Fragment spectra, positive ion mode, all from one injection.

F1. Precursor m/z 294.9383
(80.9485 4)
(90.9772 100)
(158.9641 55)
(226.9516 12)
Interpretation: Likely inorganic or metal-containing ion. (p = 0.80). tR 35 s.

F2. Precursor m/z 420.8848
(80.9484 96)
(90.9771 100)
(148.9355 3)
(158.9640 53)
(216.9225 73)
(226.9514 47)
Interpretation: Likely inorganic or metal-containing ion. (p = 0.80). tR 41 s.

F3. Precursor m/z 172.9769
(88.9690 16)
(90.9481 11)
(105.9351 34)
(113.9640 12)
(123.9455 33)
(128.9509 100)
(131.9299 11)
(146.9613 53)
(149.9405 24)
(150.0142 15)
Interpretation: Likely inorganic or metal-containing ion. (p = 0.80). tR 43 s.

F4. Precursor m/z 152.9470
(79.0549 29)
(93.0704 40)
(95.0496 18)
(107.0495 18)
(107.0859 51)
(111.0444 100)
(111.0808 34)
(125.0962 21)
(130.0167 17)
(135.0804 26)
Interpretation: No annotation. tR 43 s.

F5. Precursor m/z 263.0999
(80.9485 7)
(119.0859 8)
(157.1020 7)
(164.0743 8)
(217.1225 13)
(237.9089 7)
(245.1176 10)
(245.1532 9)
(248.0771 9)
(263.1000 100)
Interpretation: Ion formula C11H16N2NaO4+; adduct and structure open. This ion alone may not settle the call. tR 62 s.

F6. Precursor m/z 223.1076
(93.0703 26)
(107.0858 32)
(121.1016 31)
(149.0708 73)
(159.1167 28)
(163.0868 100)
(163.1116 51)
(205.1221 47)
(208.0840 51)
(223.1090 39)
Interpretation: Likely formula C11H14N2O3 ([M+H]+, ion C11H15N2O3+). (p = 0.80). tR 67 s.
Peaks:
223.1090: C11H15N2O3+ precursor
208.0840: C10H12N2O3+•
163.0868: C9H11N2O+ (C2H4O2 lost)
149.0708: C8H9N2O+ (C3H6O2 lost)
121.1016: C9H13+
107.0858: C8H11+
93.0703: C7H9+

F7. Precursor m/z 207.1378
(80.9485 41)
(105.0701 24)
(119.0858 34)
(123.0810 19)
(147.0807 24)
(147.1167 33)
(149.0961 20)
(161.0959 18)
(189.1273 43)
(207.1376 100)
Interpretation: Likely formula C13H18O2 ([M+H]+, ion C13H19O2+). (p = 0.75). tR 105 s.
Peaks:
207.1376: C13H19O2+ precursor
189.1273: C13H17O+ (H2O lost)
161.0959: C11H13O+ (C2H6O lost)
149.0961: C10H13O+ (C3H6O lost)
147.1167: C11H15+ (C2H4O2 lost)
147.0807: C10H11O+ (C3H8O lost)
123.0810: C8H11O+ (C5H8O lost)
119.0858: C9H11+ (C4H8O2 lost)
105.0701: C8H9+

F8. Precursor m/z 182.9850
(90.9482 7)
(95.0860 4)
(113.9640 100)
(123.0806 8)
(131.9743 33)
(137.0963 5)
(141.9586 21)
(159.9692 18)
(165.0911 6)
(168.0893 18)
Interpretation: Likely inorganic or metal-containing ion. A better scan would help confirm this. (p = 0.78). tR 151 s.

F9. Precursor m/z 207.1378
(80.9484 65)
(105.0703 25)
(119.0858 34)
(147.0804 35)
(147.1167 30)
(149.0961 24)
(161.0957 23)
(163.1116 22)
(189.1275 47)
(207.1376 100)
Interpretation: Likely formula C13H18O2 ([M+H]+, ion C13H19O2+). (p = 0.75). tR 173 s.
Peaks:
207.1376: C13H19O2+ precursor
189.1275: C13H17O+ (H2O lost)
163.1116: C11H15O+ (C2H4O lost)
161.0957: C11H13O+ (C2H6O lost)
149.0961: C10H13O+ (C3H6O lost)
147.1167: C11H15+ (C2H4O2 lost)
147.0804: C10H11O+ (C3H8O lost)
119.0858: C9H11+ (C4H8O2 lost)
105.0703: C8H9+

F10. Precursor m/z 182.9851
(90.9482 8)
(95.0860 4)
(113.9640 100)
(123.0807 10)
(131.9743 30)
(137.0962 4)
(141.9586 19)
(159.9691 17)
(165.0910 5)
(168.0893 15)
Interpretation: Likely inorganic or metal-containing ion. A better scan would help confirm this. (p = 0.78). tR 200 s.

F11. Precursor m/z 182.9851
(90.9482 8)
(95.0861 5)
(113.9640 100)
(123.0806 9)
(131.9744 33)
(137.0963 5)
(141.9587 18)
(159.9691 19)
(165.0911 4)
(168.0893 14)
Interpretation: Likely inorganic or metal-containing ion. A better scan would help confirm this. (p = 0.78). tR 226 s.

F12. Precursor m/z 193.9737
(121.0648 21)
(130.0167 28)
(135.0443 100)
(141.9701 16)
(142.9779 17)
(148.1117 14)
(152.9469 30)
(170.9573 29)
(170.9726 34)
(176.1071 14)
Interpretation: Likely inorganic or metal-containing ion. A better scan would help confirm this. (p = 0.78). tR 326 s.

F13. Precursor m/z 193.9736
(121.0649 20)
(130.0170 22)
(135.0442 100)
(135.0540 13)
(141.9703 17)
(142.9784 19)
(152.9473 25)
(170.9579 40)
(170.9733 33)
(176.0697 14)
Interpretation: Likely inorganic or metal-containing ion. A better scan would help confirm this. (p = 0.78). tR 366 s.

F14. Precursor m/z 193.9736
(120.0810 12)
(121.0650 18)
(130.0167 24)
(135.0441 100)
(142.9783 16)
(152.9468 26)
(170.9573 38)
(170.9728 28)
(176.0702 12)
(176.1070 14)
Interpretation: Likely inorganic or metal-containing ion. A better scan would help confirm this. (p = 0.78). tR 421 s.

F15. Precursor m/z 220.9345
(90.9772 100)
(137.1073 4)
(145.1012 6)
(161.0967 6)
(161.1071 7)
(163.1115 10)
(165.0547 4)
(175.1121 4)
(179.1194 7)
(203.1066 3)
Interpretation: No annotation. tR 450 s.

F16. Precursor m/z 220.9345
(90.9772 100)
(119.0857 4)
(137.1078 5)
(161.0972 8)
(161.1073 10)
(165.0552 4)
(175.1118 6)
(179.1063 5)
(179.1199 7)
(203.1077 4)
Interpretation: Not annotated. tR 518 s.

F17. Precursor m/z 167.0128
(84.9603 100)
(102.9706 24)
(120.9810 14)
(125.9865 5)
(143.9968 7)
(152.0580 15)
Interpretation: Likely inorganic or metal-containing ion. (p = 0.80). tR 601 s.

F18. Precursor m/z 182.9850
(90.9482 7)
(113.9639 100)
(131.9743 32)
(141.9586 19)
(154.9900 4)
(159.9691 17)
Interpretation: Likely inorganic or metal-containing ion. (p = 0.80). tR 622 s.

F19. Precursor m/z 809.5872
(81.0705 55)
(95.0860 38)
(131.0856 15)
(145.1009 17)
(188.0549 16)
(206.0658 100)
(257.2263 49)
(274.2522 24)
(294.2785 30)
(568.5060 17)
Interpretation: Low-mass fragments fit 145.1009 C11H13+, 131.0856 C10H11+, 95.0860 C7H11+, 81.0705 C6H9+. tR 642 s.

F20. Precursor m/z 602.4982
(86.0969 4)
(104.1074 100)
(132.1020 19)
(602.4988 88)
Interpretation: Tentatively CCCCCCCCCCCCCCCCCCCCCCCC(=O)OCC(O)COC(OCC[N+](C)(C)C)C(=O)[O-] or a related isomer (C34H67NO7, [M+H]+). (p = 0.51). tR 654 s.
Chance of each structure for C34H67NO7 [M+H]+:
CCCCCCCCCCCCCCCCCCCCCCCC(=O)OCC(O)COC(OCC[N+](C)(C)C)C(=O)[O-]: 0.51
not listed: 0.49
Peaks:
602.4988: C34H68NO7+ precursor
132.1020: C6H14NO2+
104.1074: C5H14NO+

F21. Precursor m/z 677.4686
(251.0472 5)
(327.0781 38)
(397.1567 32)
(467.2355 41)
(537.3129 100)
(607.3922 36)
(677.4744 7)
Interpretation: Tentative composition C43H66O4P+. (p = 0.67). tR 665 s.
Chance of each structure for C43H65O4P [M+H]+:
CCC(C)(C)c1ccc(OP(=O)(Oc2ccc(C(C)(C)CC)cc2C(C)(C)CC)Oc2ccc(C(C)(C)CC)cc2C(C)(C)CC)cc1 (in silico): 0.17
not listed: 0.83
Peaks:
677.4744: C43H66O4P+ precursor
607.3922: C38H56O4P+ (C5H10 lost)
537.3129: C33H46O4P+
467.2355: C28H36O4P+
397.1567: C23H26O4P+
327.0781: C18H16O4P+
251.0472: C12H12O4P+

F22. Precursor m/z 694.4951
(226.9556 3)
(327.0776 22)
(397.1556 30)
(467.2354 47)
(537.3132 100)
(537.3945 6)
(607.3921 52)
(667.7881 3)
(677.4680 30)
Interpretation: Tentative composition C43H69NO4P+. (p = 0.50). tR 672 s.
Peaks:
607.3921: C38H56O4P+ (C5H13N lost)
537.3132: C33H46O4P+
467.2354: C28H36O4P+
397.1556: C23H26O4P+
327.0776: C18H16O4P+

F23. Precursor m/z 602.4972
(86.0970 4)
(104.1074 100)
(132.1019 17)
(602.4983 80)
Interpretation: Tentatively CCCCCCCCCCCCCCCCCCCCCCCC(=O)OCC(O)COC(OCC[N+](C)(C)C)C(=O)[O-] or a related isomer (C34H67NO7, [M+H]+). (p = 0.51). tR 686 s.
Chance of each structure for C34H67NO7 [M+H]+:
CCCCCCCCCCCCCCCCCCCCCCCC(=O)OCC(O)COC(OCC[N+](C)(C)C)C(=O)[O-]: 0.51
not listed: 0.49
Peaks:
602.4983: C34H68NO7+ precursor
132.1019: C6H14NO2+
104.1074: C5H14NO+
86.0970: C5H12N+

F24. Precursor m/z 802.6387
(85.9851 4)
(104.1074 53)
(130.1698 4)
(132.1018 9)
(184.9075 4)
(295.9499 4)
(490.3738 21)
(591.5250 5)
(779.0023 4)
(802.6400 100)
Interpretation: Low-mass fragments fit 132.1018 C6H14NO2+, 104.1074 C5H14NO+. tR 710 s.

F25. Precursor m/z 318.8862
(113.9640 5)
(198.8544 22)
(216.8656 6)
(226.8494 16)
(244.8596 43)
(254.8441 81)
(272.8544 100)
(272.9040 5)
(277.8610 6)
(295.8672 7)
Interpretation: Likely inorganic or metal-containing ion. (p = 0.80). tR 791 s.

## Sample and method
Mass spectrometer: Q Exactive
Run type: blank
Method: positive mode
Project: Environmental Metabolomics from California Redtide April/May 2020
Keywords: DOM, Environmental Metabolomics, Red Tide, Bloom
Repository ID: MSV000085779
